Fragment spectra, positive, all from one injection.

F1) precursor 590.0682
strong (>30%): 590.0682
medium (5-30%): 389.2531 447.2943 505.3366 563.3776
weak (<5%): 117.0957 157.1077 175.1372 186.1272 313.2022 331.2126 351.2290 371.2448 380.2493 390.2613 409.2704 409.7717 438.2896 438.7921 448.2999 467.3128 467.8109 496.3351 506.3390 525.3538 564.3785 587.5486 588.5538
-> Reads as inorganic or metal-containing ion. A better scan would help confirm this. Retention 607 s.

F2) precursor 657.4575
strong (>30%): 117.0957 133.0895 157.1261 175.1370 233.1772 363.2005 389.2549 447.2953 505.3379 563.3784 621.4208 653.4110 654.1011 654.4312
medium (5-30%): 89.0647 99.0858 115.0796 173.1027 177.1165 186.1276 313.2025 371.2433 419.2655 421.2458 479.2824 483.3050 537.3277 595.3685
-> Tentative composition C34H66NaO10+. This spectrum alone may not be enough to confirm it. Much of the strong signal is not assigned to this ion. Retention 576 s.

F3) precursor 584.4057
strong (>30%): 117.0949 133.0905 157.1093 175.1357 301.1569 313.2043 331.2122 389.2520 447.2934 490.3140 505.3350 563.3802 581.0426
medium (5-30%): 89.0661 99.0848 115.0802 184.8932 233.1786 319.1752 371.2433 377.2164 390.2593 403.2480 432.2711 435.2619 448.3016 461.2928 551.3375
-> Tentative composition C28H58NO11+. This spectrum alone may not be enough to confirm it. Much of the strong signal is not assigned to this ion. Retention 549 s.

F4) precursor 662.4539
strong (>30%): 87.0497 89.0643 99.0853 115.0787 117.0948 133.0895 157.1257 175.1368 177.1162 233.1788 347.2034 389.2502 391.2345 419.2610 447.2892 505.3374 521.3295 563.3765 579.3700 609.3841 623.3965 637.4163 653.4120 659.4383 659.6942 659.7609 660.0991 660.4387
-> Tentative composition C34H64NO11+. This spectrum alone may not be enough to confirm it. Much of the strong signal is not assigned to this ion. Retention 547 s.

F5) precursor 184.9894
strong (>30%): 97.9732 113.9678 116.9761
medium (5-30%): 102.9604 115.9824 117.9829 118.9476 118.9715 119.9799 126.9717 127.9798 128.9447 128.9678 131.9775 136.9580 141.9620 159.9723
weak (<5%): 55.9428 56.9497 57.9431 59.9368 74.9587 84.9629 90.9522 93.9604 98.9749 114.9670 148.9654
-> Reads as inorganic or metal-containing ion. Retention 746 s.

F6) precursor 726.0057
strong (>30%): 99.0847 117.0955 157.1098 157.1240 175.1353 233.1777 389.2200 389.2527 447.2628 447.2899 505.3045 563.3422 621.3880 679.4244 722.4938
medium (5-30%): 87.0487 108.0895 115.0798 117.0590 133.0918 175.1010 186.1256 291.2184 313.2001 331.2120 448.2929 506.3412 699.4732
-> Not annotated. Retention 532 s.

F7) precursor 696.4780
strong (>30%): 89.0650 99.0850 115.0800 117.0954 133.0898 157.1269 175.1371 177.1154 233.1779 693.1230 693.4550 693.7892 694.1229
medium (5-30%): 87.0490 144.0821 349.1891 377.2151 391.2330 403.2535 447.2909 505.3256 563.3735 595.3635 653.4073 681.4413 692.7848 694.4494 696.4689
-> Unknown. Retention 556 s.

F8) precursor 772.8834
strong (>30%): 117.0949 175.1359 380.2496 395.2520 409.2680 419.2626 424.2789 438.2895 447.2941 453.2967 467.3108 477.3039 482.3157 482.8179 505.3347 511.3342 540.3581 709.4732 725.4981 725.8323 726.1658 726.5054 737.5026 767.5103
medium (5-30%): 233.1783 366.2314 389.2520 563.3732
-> Unassigned. Retention 711 s.

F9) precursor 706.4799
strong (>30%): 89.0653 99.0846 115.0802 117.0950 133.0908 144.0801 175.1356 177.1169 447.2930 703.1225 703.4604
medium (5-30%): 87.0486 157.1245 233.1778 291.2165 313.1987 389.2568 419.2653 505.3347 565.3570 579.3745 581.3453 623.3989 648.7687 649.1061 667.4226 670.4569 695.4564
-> Neutral losses: 2 H2O to 670.4569. Tentative composition C36H68NO12+. This spectrum alone may not be enough to confirm it. Retention 544 s.

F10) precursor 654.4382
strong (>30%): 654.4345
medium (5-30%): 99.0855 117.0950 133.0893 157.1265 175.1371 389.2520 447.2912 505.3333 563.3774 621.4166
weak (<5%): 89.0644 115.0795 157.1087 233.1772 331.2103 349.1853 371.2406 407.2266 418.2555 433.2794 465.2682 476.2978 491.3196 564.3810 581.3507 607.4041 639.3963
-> Neutral losses: C3H9NO2 to 563.3774. Retention 564 s.

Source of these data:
Organism or sample type: Mus musculus
Acquired on: impact
Extract: 50% methanol
Health: healthy
Time: day 7 post-infection
Infection phase: post
Method: LC-MS C18 positive ESI, maXis Impact
Material: feces
Latitude and longitude as deposited: 32.84 N, 117.26 W
Treatment: uninfected control
Keywords: Chagas, fecal, Trypanosoma cruzi
